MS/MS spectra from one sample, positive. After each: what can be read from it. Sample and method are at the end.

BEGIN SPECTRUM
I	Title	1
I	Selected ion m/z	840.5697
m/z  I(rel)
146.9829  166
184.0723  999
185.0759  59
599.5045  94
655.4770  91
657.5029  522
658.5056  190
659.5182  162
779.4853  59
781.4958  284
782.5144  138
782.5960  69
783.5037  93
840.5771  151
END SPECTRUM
Losses from the precursor: C3H9N to 781.4958. Ion formula probably C44H84NNaO10P+. Eluted at 474 s.

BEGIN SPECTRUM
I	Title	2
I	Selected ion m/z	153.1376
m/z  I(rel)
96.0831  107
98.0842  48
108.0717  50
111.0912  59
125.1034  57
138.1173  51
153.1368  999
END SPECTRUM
Losses from the precursor: C3H6 to 111.0912. Ion formula probably C9H17N2+. A better scan would help confirm this. Eluted at 574 s.

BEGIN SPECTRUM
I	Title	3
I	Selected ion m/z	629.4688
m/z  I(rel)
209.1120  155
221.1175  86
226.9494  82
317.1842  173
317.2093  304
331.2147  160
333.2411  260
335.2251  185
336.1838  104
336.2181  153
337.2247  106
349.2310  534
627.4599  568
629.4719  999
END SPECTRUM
Ion formula probably C39H63O6+. The selected precursor is its M+2 isotope peak. Eluted at 523 s.

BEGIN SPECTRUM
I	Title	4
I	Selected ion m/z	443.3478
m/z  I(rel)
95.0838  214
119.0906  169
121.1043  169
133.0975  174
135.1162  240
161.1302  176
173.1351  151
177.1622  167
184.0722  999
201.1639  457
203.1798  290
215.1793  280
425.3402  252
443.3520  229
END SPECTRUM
Formula: undetermined. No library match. Eluted at 401 s.

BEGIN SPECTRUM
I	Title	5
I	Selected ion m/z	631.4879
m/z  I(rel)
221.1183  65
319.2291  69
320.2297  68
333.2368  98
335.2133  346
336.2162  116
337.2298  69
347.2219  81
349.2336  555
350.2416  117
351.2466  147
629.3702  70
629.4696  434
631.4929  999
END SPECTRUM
The ion is C37H68NaO6+. A better scan would help confirm this. Eluted at 531 s.

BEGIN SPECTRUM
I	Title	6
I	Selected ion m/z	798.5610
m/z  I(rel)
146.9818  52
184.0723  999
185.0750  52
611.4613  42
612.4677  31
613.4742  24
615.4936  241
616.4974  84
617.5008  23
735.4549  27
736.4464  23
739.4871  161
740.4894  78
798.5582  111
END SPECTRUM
Losses from the precursor: C3H9N to 739.4871. C44H81NO9P+; most likely C44H80NO9P as [M+H]+. No structure assigned. A better scan would help confirm this. Eluted at 498 s.

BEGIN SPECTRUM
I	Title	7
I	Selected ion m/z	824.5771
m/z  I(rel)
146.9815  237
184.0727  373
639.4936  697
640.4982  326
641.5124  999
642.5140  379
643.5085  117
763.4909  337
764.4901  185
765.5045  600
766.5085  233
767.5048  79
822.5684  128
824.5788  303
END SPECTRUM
Losses from the precursor: C3H9N to 765.5045. A weak lead: PC 36:2;O, C44H84NO9P, [M+Na]+. Eluted at 519 s.

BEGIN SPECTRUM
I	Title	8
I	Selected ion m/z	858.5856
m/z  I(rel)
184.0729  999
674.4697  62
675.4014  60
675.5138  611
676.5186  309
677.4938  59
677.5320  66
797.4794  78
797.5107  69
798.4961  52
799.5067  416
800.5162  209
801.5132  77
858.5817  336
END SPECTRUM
Losses from the precursor: C3H9N to 799.5067. C46H85NO11P+; most likely C46H84NO11P as [M+H]+. No structure assigned. A better scan would help confirm this. Eluted at 440 s.

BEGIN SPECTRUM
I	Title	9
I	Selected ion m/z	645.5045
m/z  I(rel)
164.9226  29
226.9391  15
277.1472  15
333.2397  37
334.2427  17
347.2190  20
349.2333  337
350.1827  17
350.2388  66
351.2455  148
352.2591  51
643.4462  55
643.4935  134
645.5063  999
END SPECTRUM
Ion formula probably C38H70NaO6+. A better scan would help confirm this. Eluted at 564 s.

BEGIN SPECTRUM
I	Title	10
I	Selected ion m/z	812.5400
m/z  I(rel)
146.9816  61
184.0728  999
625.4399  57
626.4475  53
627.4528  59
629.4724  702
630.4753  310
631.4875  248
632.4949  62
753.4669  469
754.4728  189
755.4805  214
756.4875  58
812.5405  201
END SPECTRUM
Losses from the precursor: C3H9N to 753.4669. Ion formula probably C42H80NNaO10P+. Class: Glycerophospholipids. Eluted at 451 s.

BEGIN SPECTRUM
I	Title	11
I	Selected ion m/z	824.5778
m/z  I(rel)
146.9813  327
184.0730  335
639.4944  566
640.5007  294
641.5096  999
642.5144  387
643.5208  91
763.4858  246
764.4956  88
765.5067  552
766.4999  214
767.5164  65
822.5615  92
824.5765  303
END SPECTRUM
Losses from the precursor: C3H9N to 765.5067. A weak lead: PC 36:2;O, C44H84NO9P, [M+Na]+. Eluted at 517 s.

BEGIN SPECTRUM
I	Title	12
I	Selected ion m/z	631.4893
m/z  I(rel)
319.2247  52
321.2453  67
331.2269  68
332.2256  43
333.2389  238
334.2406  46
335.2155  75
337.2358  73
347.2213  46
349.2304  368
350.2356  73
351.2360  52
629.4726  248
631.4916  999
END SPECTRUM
C37H68NaO6+; most likely C37H68O6 as [M+Na]+. No structure assigned. Class: Glycerolipids. A better scan would help confirm this. Eluted at 529 s.

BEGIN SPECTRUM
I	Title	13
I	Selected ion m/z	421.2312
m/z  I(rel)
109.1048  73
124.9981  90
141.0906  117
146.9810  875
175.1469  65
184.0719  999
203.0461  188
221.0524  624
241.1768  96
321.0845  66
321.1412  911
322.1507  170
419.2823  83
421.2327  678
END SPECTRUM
Ranked ion formulas (unconfirmed): C18H39NaO7P+ 0.37. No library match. Eluted at 401 s.

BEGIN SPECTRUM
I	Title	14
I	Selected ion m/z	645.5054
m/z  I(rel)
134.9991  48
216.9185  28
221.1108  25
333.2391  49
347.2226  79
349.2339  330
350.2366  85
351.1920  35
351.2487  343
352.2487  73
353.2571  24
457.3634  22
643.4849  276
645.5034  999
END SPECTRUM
Ion formula probably C38H70NaO6+. A better scan would help confirm this. Eluted at 562 s.

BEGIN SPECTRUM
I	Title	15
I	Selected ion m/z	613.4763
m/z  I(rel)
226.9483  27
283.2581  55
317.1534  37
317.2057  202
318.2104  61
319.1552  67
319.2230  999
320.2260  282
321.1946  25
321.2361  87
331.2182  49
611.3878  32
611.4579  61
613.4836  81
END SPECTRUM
Ion formula probably C39H65O5+. Eluted at 554 s.

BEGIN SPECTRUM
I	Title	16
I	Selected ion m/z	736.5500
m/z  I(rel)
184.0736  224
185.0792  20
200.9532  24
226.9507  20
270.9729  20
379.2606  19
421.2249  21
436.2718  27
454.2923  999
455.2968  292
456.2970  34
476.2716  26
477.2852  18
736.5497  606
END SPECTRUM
Ion formula probably C44H75NNaO6+. A better scan would help confirm this. Eluted at 544 s.

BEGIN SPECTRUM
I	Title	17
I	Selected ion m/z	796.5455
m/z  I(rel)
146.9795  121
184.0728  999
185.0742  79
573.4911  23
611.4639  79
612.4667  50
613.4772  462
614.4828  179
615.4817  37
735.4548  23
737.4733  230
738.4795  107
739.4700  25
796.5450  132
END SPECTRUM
Losses from the precursor: C3H9N to 737.4733. Ion formula probably C42H80NNaO9P+. Eluted at 479 s.

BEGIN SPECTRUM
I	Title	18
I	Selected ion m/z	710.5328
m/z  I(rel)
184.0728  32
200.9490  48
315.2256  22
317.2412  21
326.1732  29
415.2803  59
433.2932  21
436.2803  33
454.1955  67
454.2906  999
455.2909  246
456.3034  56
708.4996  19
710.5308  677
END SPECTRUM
[M+Na]+ of C42H73NO6; a weak lead is CCCCCCCCCCCCCCCC(=O)OC1CCC2(C)C(CCC3C2CC(O)C2(C)C(C(C)CCC(=O)NCC(=O)O)CCC32)C1 or something close to it. Eluted at 540 s.
Structure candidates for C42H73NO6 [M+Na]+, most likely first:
- 0.39 CCCCCCCCCCCCCCCC(=O)OC1CCC2(C)C(CCC3C2CC(O)C2(C)C(C(C)CCC(=O)NCC(=O)O)CCC32)C1
- 0.04 CCCCCCCCCCCCCCCC(=O)OC1CC2C(CCC3CC(O)CCC32C)C2CCC(C(C)CCC(=O)NCC(=O)O)C12C (in silico)
- 0.04 CCCCCCCCCCCCCCCC(=O)OC1CC2CC(O)CCC2(C)C2CCC3(C)C(C(C)CCC(=O)NCC(=O)O)CCC3C12 (in silico)
- 0.53 other

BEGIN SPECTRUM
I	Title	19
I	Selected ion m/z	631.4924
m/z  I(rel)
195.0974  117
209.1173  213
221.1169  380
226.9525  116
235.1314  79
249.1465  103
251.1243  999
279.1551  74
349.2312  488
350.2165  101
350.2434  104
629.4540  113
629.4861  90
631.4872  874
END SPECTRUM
Ion formula probably C37H68NaO6+. Eluted at 542 s.

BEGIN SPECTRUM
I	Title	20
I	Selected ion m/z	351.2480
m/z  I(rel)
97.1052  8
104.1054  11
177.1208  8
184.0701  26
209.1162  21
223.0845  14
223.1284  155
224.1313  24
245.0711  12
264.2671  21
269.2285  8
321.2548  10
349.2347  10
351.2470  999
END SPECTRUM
Likely the lipid MG 16:1 (C19H36O4, [M+Na]+). Another ion of the same compound would help confirm this. Eluted at 389 s.

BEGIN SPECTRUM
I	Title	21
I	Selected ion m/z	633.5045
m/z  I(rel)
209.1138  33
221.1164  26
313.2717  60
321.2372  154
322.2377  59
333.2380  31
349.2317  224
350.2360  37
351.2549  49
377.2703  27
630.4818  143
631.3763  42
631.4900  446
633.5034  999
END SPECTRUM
The ion is C37H70NaO6+. A better scan would help confirm this. Eluted at 554 s.

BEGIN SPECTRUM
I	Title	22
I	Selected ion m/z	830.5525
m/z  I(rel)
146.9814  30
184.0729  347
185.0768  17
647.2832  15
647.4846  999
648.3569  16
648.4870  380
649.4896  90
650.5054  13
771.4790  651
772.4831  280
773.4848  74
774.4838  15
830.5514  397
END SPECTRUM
Losses from the precursor: C3H9N to 771.4790. Likely the lipid PC 34:1;O3 (C42H82NO11P, [M+Na]+). Eluted at 406 s.

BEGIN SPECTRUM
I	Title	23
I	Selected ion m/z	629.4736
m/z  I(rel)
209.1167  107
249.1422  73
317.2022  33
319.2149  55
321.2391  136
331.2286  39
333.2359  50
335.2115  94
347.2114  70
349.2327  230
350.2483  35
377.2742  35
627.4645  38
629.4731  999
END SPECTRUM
Ion formula probably C37H66NaO6+. Eluted at 554 s.

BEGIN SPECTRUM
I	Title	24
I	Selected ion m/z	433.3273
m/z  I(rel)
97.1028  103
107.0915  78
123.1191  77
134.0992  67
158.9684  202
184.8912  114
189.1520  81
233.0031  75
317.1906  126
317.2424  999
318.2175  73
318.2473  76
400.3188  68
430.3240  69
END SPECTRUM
Ion formula probably C27H45O4+. Another ion of the same compound would help confirm this. Much of the strong signal is not assigned to this ion. Eluted at 516 s.

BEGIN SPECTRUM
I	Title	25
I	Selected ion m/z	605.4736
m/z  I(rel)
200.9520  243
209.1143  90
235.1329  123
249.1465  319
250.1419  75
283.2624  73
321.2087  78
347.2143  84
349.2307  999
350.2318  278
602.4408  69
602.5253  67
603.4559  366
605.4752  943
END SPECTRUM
Ion formula probably C35H66NaO6+. Eluted at 534 s.

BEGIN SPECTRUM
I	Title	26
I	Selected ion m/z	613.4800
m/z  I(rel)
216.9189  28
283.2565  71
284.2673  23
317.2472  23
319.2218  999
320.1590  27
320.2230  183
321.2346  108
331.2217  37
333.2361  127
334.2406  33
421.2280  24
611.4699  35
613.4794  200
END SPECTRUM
Ion formula probably C39H65O5+. A better scan would help confirm this. Much of the strong signal is not assigned to this ion. Eluted at 569 s.

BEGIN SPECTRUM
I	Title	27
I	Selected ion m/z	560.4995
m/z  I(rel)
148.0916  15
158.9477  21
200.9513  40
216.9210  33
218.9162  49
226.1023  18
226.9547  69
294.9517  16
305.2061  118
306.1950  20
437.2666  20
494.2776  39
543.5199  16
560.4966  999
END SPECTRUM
Ion formula probably C36H66NO3+. A better scan would help confirm this. Eluted at 565 s.

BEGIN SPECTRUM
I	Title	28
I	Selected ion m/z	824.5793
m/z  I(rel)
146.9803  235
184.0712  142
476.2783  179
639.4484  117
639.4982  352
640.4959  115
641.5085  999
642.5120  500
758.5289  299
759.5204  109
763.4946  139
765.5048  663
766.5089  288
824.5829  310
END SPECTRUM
Losses from the precursor: C3H9N to 765.5048. Likely the lipid PC 38:5;O (C46H82NO9P, [M+H]+). Eluted at 544 s.

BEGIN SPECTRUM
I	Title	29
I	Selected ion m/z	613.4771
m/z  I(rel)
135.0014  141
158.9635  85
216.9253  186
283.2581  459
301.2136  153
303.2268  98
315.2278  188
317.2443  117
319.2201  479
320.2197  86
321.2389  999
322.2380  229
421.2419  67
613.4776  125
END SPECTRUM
Ion formula probably C37H66NaO5+. A better scan would help confirm this. Eluted at 549 s.

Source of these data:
Source given for the study: animalia
MS platform: maXis
Preparation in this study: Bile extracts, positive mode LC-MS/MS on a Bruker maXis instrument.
Material: bile
Method: positive mode LC-MS/MS, maXis
Data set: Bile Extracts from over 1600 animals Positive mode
